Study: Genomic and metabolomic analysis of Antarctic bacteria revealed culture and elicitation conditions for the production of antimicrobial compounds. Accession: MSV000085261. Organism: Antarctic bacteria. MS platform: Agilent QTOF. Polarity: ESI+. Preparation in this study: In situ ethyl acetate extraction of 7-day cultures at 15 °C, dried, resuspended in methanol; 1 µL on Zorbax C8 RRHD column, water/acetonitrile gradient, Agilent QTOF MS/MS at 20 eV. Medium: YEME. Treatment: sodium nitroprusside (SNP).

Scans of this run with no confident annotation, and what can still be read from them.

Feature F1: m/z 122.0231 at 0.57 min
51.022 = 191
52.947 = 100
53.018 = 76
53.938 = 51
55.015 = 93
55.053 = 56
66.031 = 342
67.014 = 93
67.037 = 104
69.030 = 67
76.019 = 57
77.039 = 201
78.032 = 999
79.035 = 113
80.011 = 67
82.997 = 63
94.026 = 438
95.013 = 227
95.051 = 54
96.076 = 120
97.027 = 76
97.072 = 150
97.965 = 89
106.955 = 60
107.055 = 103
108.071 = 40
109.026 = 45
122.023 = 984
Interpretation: Composition C6H4NO2+; not identified further.

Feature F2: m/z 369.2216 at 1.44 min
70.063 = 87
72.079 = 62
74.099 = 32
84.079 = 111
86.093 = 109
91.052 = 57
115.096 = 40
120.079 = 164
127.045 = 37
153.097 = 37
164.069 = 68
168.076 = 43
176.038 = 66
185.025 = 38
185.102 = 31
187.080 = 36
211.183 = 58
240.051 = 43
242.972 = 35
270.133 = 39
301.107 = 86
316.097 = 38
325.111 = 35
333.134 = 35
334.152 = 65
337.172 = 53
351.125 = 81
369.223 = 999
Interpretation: Fragments with one fitting formula: 115.096 C4H11N4+, 72.079 C4H10N+.

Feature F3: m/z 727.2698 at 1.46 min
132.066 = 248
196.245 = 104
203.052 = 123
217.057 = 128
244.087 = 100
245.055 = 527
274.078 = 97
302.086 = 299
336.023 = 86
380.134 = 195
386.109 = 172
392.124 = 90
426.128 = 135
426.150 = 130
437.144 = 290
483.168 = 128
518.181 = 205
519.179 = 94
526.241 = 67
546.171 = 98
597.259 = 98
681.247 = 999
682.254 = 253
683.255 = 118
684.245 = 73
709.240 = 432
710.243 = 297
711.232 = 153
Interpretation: Tentative formulas, best first: C42H39N4O8+ 0.08. Neutral losses: NH3 to 710.243, CH3NO to 682.254.

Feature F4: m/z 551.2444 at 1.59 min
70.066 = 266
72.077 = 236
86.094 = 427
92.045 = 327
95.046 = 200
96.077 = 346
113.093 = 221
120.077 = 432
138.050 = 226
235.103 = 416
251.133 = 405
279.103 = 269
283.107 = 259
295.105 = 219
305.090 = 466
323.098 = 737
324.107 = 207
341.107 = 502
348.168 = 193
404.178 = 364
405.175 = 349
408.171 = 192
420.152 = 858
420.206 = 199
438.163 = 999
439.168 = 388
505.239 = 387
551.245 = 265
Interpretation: Neutral losses: CH2O2 to 505.239, C8H13NO5 to 348.168. Fragments with one fitting formula: 70.066 C4H8N+. Possible markers: 70.066 (proline immonium).

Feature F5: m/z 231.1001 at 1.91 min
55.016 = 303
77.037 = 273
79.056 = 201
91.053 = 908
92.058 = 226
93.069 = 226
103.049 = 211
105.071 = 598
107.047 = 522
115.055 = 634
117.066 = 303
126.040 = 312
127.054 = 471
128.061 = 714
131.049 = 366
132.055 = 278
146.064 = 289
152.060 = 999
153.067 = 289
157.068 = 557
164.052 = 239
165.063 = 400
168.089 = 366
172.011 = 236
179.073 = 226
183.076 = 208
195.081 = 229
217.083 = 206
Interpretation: Composition C14H15O3+; not identified further. Much of the strong signal is not assigned to this ion.

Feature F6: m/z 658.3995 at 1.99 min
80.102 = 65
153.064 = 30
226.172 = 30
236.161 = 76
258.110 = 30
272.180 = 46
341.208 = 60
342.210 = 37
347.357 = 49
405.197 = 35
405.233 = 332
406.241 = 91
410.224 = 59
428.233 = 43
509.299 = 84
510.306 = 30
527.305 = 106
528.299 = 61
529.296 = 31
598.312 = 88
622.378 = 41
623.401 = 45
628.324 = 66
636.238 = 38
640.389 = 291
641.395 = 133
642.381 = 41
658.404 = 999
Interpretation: Ion formula probably C31H56N5O10+. (p = 0.58).
Peak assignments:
  258.110 C15H16NO3+
  405.197 C16H29N4O8+
  428.233 C15H34N5O9+
  622.378 C31H52N5O8+ (loss of 2 H2O)
  640.389 C31H54N5O9+ (loss of H2O)
  658.404 precursor

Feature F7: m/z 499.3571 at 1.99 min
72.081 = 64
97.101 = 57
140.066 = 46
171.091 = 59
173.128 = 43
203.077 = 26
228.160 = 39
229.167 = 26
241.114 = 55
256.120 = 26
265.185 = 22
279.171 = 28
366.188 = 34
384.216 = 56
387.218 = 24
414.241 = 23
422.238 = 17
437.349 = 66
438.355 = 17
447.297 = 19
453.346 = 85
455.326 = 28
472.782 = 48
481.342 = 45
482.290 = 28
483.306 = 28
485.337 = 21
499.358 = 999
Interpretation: Fragments with one fitting formula: 97.101 C7H13+, 72.081 C4H10N+.

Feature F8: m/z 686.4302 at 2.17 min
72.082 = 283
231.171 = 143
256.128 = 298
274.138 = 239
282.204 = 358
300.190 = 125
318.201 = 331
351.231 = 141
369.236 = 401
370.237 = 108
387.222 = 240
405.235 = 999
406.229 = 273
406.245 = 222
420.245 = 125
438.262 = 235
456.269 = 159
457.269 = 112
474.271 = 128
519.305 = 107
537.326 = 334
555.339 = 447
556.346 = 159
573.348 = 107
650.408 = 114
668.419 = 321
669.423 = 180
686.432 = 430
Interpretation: Ion formula probably C33H60N5O10+. Another ion of the same compound would help confirm this. (p = 0.51).
Peak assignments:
  72.082 C4H10N+
  231.171 C11H23N2O3+
  256.128 C11H18N3O4+
  274.138 C11H20N3O5+
  300.190 C14H26N3O4+
  318.201 C14H28N3O5+
  351.231 C24H31O2+
  438.262 C22H36N3O6+
  519.305 C23H43N4O9+
  650.408 C33H56N5O8+ (loss of 2 H2O)
  668.419 C33H58N5O9+ (loss of H2O)
  686.432 precursor

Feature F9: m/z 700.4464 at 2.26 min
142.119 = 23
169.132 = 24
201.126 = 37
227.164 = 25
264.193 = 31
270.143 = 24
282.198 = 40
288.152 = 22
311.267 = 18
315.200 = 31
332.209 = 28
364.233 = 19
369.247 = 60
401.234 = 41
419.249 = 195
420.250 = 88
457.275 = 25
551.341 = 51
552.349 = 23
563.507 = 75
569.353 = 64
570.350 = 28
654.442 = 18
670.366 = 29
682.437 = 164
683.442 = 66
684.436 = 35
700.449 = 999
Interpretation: Tentative formulas, best first: C39H62N3O8+ 0.09. Neutral losses: H2O to 682.437.

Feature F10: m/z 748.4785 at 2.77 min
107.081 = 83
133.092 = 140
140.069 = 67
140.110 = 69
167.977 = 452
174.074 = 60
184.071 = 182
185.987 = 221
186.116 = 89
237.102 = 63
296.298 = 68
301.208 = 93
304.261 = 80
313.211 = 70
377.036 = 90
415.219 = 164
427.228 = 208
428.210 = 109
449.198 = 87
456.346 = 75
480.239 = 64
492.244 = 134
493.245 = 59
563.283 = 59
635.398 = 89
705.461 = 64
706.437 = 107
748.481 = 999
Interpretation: Neutral losses: C3H6 to 706.437.

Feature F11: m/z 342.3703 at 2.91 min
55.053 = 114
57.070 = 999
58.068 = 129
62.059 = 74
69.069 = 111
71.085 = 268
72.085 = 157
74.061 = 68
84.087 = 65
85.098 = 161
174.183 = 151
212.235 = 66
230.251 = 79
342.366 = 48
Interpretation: Ion C22H48NO+, likely [M+H]+ of C22H47NO; structure open. (p = 0.72).
Peak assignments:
  55.053 C4H7+
  57.070 C4H9+
  62.059 C2H8NO+
  69.069 C5H9+
  71.085 C5H11+
  74.061 C3H8NO+
  174.183 C10H24NO+
  212.235 C14H30N+

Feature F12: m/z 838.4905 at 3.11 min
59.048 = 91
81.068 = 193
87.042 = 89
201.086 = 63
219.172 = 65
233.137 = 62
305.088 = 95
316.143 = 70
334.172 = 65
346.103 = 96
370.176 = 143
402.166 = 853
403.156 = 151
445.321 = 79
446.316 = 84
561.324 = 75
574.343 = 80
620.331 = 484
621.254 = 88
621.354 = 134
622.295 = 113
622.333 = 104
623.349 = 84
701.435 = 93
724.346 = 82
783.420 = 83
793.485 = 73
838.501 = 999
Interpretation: Fragments with one fitting formula: 87.042 C4H7O2+, 59.048 C3H7O+.

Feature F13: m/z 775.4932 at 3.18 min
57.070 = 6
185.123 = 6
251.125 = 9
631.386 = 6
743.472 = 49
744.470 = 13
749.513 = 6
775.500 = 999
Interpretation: Neutral losses: CH4O to 743.472. Fragments with one fitting formula: 57.070 C4H9+.

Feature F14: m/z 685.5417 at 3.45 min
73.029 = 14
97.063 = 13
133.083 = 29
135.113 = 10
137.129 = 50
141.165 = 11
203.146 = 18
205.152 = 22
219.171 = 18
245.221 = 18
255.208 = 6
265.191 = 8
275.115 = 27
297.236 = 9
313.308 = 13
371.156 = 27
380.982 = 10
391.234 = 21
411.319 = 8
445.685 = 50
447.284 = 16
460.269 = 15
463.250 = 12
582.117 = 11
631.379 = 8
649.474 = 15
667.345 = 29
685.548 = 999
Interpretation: Fragments with one fitting formula: 141.165 C10H21+, 73.029 C3H5O2+.

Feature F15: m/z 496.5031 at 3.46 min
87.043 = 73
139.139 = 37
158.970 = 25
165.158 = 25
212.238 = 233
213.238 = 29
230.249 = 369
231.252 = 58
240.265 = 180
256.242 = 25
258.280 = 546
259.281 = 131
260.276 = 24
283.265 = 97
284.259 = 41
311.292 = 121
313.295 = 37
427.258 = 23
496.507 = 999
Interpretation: Ion formula probably C32H66NO2+. (p = 0.51).
Peak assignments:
  87.043 C4H7O2+
  212.238 C14H30N+
  230.249 C14H32NO+
  258.280 C16H36NO+
  283.265 C18H35O2+
  284.259 C17H34NO2+
  311.292 C20H39O2+
  496.507 precursor
